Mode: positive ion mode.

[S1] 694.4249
133.0869, Intensität 100 C6H13O3+;
177.1132, Intensität 37 C8H17O4+;
102.0683, Intensität 24;
124.0810, Intensität 13;
199.1260, Intensität 12;
221.1414, Intensität 11 C13H19NO2+•;
155.1010, Intensität 7;
523.2047, Intensität 6;
131.0719, Intensität 6 C6H11O3+;
113.0611, Intensität 6 C6H9O2+;
671.8201, Intensität 6;
146.0959, Intensität 5;
95.0502, Intensität 5 C6H7O+;
117.0921, Intensität 5 C6H13O2+;
232.9114, Intensität 4;
155.0713, Intensität 4;
455.2963, Intensität 4;
615.4414, Intensität 4
Call: Likely formula C30H63NO16 ([M+H]+, ion C30H64NO16+). Observed at 134 s.
Ranked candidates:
NOCCOCCOCCOCCOCCOCCOCCOCCOCCOCCOCCOCCOCCOCCOCCO as [M+H]+ (0.38)
CC(=O)OCCOCCOCCOCCOCCOCCOCCOCCOCCOCCOCCOCCOCCOCCO as [M+NH4]+ (in silico) (0.03)
something else (0.59)

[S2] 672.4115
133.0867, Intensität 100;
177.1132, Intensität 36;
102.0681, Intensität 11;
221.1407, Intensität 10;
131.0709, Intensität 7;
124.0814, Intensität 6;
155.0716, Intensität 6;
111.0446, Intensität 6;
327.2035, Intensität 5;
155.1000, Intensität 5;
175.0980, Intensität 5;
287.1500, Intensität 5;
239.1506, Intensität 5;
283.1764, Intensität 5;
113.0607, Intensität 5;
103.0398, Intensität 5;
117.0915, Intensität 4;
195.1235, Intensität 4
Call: Fragments with one fitting formula: 155.0716 C8H11O3+, 133.0867 C6H13O3+, 131.0709 C6H11O3+, 111.0446 C6H7O2+. Possible markers: 133.0867 (polyethylene glycol unit). Observed at 135 s.

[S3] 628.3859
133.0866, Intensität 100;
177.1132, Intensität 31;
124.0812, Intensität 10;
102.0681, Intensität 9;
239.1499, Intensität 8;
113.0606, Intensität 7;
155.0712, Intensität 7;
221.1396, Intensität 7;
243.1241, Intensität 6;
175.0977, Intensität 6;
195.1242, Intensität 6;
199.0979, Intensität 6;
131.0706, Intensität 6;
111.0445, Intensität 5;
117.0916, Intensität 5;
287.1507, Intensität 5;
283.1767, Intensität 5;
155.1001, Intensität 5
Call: Fragments with one fitting formula: 155.0712 C8H11O3+, 133.0866 C6H13O3+, 131.0706 C6H11O3+, 113.0606 C6H9O2+, 111.0445 C6H7O2+. Possible markers: 133.0866 (polyethylene glycol unit). Tentative formulas, best first: C36H54NO8+ (91% of fragment height). Observed at 135 s.

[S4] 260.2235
134.1183, Intensität 100 C6H16NO2+;
242.2128, Intensität 94 C14H28NO2+;
116.1076, Intensität 82 C6H14NO+;
260.2234, Intensität 69 precursor;
185.1546, Intensität 22 C11H21O2+;
98.0969, Intensität 18 C6H12N+;
232.0255, Intensität 5;
95.9884, Intensität 1;
164.8186, Intensität 1;
105.9117, Intensität 1;
162.1332, Intensität 1;
114.8984, Intensität 1
Call: Tentatively N,N-bis(2-hydroxypropyl)octanamide, CCCCCCCC(=O)N(CC(C)O)CC(C)O (C14H29NO3, [M+H]+). Likely class: Fatty Acyls. Observed at 227 s.
Ranked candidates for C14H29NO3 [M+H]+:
N,N-bis(2-hydroxypropyl)octanamide, CCCCCCCC(=O)N(CC(C)O)CC(C)O (0.64)
something else (0.36)

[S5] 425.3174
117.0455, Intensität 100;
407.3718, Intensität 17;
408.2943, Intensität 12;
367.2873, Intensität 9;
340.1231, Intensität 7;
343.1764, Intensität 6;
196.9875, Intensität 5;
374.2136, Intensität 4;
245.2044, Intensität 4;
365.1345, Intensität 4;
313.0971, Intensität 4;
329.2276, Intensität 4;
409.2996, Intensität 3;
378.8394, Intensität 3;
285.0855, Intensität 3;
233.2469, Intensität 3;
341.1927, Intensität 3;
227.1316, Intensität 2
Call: Fragments with one fitting formula: 117.0455 C7H5N2+. Tentative formulas, best first: C27H41N2O2+ (30% of fragment height). Observed at 355 s.

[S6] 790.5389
649.5208, Intensität 100;
164.0094, Intensität 50 C2H8NNaO4P+;
627.5386, Intensität 29 C41H71O4+;
120.9669, Intensität 25;
184.0745, Intensität 18;
747.4980, Intensität 15 C41H73NaO8P+;
341.3070, Intensität 11 C21H41O3+;
463.2246, Intensität 6 C23H37NaO6P+;
790.5345, Intensität 5 precursor;
667.5309, Intensität 4;
443.2558, Intensität 4;
145.9986, Intensität 3;
185.0780, Intensität 3;
461.2668, Intensität 3;
186.0788, Intensität 2;
203.1807, Intensität 2;
95.0862, Intensität 1;
481.2350, Intensität 1
Call: Ion formula probably C43H78NNaO8P+. Likely class: Glycerophospholipids. A better scan would help confirm this. Observed at 1279 s.

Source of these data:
Sample origin: Homo sapiens
Mass spectrometer: LTQ Orbitrap Velos
Preparation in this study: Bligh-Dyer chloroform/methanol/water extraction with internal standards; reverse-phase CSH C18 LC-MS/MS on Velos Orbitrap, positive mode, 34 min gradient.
Time: 48 h
Treatment: viral protein NSP8 plasmid
Strain: HEK293T
Material: cells
Title: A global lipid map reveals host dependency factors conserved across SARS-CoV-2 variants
